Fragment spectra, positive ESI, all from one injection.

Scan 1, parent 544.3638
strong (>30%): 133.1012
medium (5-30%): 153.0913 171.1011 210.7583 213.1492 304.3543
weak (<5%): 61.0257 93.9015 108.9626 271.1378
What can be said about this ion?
Tentative composition C32H50NO6+. RT = 7.0 min.
Assigned peaks: 133.1012: C10H13+ | 153.0913: C9H13O2+ | 171.1011: C9H15O3+ | 213.1492: C12H21O3+

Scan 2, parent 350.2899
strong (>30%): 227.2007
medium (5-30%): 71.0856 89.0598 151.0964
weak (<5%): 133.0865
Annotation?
The ion is C18H40NO5+. Much of the strong signal is not assigned to this ion. RT = 7.0 min

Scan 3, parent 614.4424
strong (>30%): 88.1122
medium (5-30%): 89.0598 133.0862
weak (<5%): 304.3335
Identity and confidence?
Low-mass fragments fit 133.0862 C6H13O3+, 89.0598 C4H9O2+, 88.1122 C5H14N+. RT = 7.0 min

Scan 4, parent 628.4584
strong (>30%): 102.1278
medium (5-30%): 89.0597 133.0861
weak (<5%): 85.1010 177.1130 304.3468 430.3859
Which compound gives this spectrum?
Low-mass fragments fit 133.0861 C6H13O3+, 102.1278 C6H16N+, 89.0597 C4H9O2+. Commonly read as 133.0861 (polyethylene glycol unit), 89.0597 (polyethylene glycol unit), though other structures fit. RT = 7.0 min

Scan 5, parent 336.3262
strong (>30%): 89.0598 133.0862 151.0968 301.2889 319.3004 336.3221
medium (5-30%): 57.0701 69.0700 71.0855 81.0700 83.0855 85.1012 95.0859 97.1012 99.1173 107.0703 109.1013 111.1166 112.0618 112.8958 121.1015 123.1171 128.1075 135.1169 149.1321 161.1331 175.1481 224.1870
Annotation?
Tentative composition C22H42NO+. This spectrum alone may not be enough to confirm it. RT = 7.0 min.
Assigned peaks: 57.0701: C4H9+ | 69.0700: C5H9+ | 71.0855: C5H11+ | 81.0700: C6H9+ | 83.0855: C6H11+ | 85.1012: C6H13+ | 95.0859: C7H11+ | 97.1012: C7H13+ | 99.1173: C7H15+ | 109.1013: C8H13+ | 111.1166: C8H15+ | 121.1015: C9H13+ | 123.1171: C9H15+ | 128.1075: C7H14NO+ | 135.1169: C10H15+ | 149.1321: C11H17+ | 161.1331: C12H17+ | 175.1481: C13H19+ | 301.2889: C22H37+ loss of H2O + NH3 | 319.3004: C22H39O+ loss of NH3

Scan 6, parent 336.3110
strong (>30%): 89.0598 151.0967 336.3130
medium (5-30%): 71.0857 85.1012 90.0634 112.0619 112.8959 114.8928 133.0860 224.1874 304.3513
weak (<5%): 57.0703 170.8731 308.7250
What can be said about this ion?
Tentatively Triethylene Glycol Monododecyl Ether, CCCCCCCCCCCCOCCOCCOCCO or a related isomer (C18H38O4, [M+NH4]+). Class: Organooxygen compounds. RT = 7.0 min.
Ranked candidates for C18H38O4 [M+NH4]+: Triethylene Glycol Monododecyl Ether, CCCCCCCCCCCCOCCOCCOCCO: 0.56 | 2-[2-[2-(10-methylundecoxy)ethoxy]ethoxy]ethanol, CC(C)CCCCCCCCCOCCOCCOCCO: 0.03 | something else: 0.41
Assigned peaks: 57.0703: C4H9+ | 71.0857: C5H11+ | 85.1012: C6H13+ | 151.0967: C6H15O4+ | 336.3130: precursor

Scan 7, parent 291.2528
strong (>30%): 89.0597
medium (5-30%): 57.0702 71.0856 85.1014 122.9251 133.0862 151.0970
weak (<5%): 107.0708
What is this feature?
Tentatively 2-[2-(2-decoxyethoxy)ethoxy]ethanol, CCCCCCCCCCOCCOCCOCCO or a related isomer (C16H34O4, [M+H]+). Class: Organooxygen compounds. RT = 7.0 min.
Ranked candidates for C16H34O4 [M+H]+: 2-[2-(2-decoxyethoxy)ethoxy]ethanol, CCCCCCCCCCOCCOCCOCCO: 0.33 | 2-[2-(2-decan-2-yloxyethoxy)ethoxy]ethanol, CCCCCCCCC(C)OCCOCCOCCO: 0.04 | something else: 0.63
Assigned peaks: 57.0702: C4H9+ | 71.0856: C5H11+ | 85.1014: C6H13+ | 107.0708: C4H11O3+ | 151.0970: C6H15O4+

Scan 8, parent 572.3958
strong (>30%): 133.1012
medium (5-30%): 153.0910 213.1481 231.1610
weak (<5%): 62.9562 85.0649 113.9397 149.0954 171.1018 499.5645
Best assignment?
Likely formula C34H50O6 ([M+NH4]+, ion C34H54NO6+). RT = 7.0 min.
Assigned peaks: 85.0649: C5H9O+ | 133.1012: C10H13+ | 149.0954: C10H13O+ | 153.0910: C9H13O2+ | 171.1018: C9H15O3+ | 213.1481: C12H21O3+

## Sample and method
Species: Komagataella phaffii
Mass spectrometer: Q Exactive HF
Preparation in this study: Yeast lipid extract; 2D LC with HILIC (BEH Amide) void volume passed to RP (HSS T3) column; Q Exactive HF, data-dependent MS/MS, positive mode.
Method: 2D HILIC-RP LC-MS/MS, positive mode, Q Exactive HF, data-dependent
Material: yeast cells lipid extract
Study: Komagataella phaffii lipids 2D RP HILIC
MassIVE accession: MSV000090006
